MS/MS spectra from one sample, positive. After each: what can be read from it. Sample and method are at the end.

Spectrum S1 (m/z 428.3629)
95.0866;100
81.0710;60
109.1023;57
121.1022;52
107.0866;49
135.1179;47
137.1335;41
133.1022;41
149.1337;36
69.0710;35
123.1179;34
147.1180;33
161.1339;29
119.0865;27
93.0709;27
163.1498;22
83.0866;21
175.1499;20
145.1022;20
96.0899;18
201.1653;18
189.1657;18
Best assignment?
Ion formula C29H47O2+; adduct and structure open. What was isolated is the M+1 isotope of that ion. Retention 430 s.

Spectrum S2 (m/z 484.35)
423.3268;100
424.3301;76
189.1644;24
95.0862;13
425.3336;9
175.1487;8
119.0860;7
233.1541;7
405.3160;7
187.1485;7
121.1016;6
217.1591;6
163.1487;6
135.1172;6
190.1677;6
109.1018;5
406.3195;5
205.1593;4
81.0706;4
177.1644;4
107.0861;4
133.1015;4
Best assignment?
Ion formula C31H47O4+; adduct and structure open. What was isolated is the M+1 isotope of that ion. Retention 433 s.

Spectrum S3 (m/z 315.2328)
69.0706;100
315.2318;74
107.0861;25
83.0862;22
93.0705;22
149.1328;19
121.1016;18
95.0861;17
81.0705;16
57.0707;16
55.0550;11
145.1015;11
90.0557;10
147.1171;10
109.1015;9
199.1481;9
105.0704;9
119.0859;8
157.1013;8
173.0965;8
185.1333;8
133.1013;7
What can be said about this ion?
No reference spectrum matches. No confident formula. Fragments with one fitting formula: 157.1013 C12H13+, 149.1328 C11H17+, 119.0859 C9H11+, 109.1015 C8H13+, 107.0861 C8H11+, 105.0704 C8H9+, 95.0861 C7H11+, 93.0705 C7H9+, 90.0557 C3H8NO2+, 83.0862 C6H11+, 81.0705 C6H9+, 69.0706 C5H9+, 57.0707 C4H9+, 55.0550 C4H7+. Retention 435 s.

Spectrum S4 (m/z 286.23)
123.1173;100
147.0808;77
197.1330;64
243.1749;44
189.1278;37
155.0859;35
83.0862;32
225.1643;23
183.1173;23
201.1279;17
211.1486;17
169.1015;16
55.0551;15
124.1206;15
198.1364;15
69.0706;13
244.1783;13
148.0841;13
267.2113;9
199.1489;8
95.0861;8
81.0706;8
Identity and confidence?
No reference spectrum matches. No confident formula. Fragments with one fitting formula: 169.1015 C13H13+, 155.0859 C12H11+, 95.0861 C7H11+, 83.0862 C6H11+, 81.0706 C6H9+, 69.0706 C5H9+, 55.0551 C4H7+. Retention 434 s.

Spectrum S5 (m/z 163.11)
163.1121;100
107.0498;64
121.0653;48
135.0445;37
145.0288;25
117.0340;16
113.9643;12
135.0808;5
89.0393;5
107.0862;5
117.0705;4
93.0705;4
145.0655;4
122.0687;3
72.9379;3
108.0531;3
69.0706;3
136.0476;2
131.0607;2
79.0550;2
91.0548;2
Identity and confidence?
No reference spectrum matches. No confident formula. Fragments with one fitting formula: 117.0705 C9H9+, 107.0862 C8H11+, 93.0705 C7H9+, 89.0393 C7H5+. Retention 449 s.

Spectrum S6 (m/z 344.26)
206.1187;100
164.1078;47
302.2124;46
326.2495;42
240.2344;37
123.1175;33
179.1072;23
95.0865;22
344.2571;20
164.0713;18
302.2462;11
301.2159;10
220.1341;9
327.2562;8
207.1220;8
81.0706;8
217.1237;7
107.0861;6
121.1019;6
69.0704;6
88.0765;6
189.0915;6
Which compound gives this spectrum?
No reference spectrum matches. No confident formula. Fragments with one fitting formula: 164.1078 C10H14NO+, 107.0861 C8H11+, 95.0865 C7H11+, 88.0765 C4H10NO+, 81.0706 C6H9+, 69.0704 C5H9+. Retention 450 s.

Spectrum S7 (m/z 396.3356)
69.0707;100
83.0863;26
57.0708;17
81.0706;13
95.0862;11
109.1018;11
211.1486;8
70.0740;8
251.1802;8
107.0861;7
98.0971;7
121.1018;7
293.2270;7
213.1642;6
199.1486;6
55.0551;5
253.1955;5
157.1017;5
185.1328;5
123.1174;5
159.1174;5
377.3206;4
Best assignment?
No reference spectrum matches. No confident formula. Fragments with one fitting formula: 157.1017 C12H13+, 109.1018 C8H13+, 107.0861 C8H11+, 98.0971 C6H12N+, 95.0862 C7H11+, 83.0863 C6H11+, 81.0706 C6H9+, 69.0707 C5H9+, 57.0708 C4H9+, 55.0551 C4H7+. Retention 441 s.

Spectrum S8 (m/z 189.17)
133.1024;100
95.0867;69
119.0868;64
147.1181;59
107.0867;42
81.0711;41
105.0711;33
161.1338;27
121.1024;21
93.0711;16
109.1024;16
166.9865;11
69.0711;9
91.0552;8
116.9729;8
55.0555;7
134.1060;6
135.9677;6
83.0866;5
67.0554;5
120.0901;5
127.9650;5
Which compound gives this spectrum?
Possibly a dimer of the ion at 95.0867. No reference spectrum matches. No confident formula. Retention 444 s.

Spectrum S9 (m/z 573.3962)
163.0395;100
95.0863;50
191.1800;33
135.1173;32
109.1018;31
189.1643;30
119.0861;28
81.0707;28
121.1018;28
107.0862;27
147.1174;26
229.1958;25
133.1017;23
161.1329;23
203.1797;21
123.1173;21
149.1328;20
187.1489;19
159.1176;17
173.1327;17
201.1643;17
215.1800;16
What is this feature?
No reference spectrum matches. No confident formula. Fragments with one fitting formula: 173.1327 C13H17+, 161.1329 C12H17+, 149.1328 C11H17+, 119.0861 C9H11+, 109.1018 C8H13+, 107.0862 C8H11+, 95.0863 C7H11+, 81.0707 C6H9+. Retention 447 s.

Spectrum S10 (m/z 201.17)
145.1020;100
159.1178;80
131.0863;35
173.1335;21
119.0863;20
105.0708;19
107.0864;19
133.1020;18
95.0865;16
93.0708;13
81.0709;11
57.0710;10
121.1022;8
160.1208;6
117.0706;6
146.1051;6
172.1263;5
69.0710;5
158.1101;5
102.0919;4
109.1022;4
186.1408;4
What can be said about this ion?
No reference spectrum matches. No confident formula. Fragments with one fitting formula: 57.0710 C4H9+. Retention 445 s.

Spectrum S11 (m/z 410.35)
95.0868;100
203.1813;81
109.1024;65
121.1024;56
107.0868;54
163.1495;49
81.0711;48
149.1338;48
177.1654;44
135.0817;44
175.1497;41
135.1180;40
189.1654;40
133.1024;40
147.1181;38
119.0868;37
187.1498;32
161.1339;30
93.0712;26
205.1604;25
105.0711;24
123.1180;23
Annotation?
Ion formula C29H45O+; adduct and structure open. What was isolated is the M+1 isotope of that ion. Retention 443 s.

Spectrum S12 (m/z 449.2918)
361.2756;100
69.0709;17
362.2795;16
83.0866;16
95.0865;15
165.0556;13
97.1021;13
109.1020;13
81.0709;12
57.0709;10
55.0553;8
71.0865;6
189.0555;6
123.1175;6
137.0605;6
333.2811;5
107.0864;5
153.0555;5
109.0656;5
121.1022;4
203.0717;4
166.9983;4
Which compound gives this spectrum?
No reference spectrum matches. No confident formula. Fragments with one fitting formula: 109.1020 C8H13+, 97.1021 C7H13+, 95.0865 C7H11+, 83.0866 C6H11+, 81.0709 C6H9+, 71.0865 C5H11+, 69.0709 C5H9+, 57.0709 C4H9+, 55.0553 C4H7+. Retention 445 s.

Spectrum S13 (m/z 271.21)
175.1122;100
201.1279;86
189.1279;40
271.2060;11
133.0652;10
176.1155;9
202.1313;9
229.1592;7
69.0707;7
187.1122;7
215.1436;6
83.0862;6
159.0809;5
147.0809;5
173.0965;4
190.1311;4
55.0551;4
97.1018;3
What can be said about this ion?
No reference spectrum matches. No confident formula. Fragments with one fitting formula: 83.0862 C6H11+, 69.0707 C5H9+. Retention 449 s.

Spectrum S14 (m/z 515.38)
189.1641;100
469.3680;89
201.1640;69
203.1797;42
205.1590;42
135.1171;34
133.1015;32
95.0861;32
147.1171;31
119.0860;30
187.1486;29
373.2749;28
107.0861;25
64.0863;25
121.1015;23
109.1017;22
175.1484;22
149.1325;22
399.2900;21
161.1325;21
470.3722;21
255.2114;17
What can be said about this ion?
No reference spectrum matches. No confident formula. Fragments with one fitting formula: 161.1325 C12H17+, 149.1325 C11H17+, 119.0860 C9H11+, 109.1017 C8H13+, 107.0861 C8H11+, 95.0861 C7H11+. Retention 438 s.

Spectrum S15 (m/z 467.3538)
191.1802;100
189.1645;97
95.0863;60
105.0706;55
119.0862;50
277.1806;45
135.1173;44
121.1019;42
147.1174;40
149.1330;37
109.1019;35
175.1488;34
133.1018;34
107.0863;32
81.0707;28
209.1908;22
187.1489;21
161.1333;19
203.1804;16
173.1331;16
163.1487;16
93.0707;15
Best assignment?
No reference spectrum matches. No confident formula. Fragments with one fitting formula: 173.1331 C13H17+, 163.1487 C12H19+, 161.1333 C12H17+, 149.1330 C11H17+, 119.0862 C9H11+, 109.1019 C8H13+, 107.0863 C8H11+, 105.0706 C8H9+, 95.0863 C7H11+, 93.0707 C7H9+, 81.0707 C6H9+. Retention 436 s.

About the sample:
Sample origin: Euphorbiaceae
Instrument: Q-Exactive Plus
Preparation in this study: Crude EtOAc extracts of plant material; LC-MS/MS on Q-Exactive Plus, data-dependent MS2, positive ionisation.
Material: plant crude extract
Setting: New Caledonia
Method: Q-Exactive Plus, ddMS2, positive mode
Extract: ethyl acetate
Dataset: New Caledonian Euphorbiaceae part2
Accession: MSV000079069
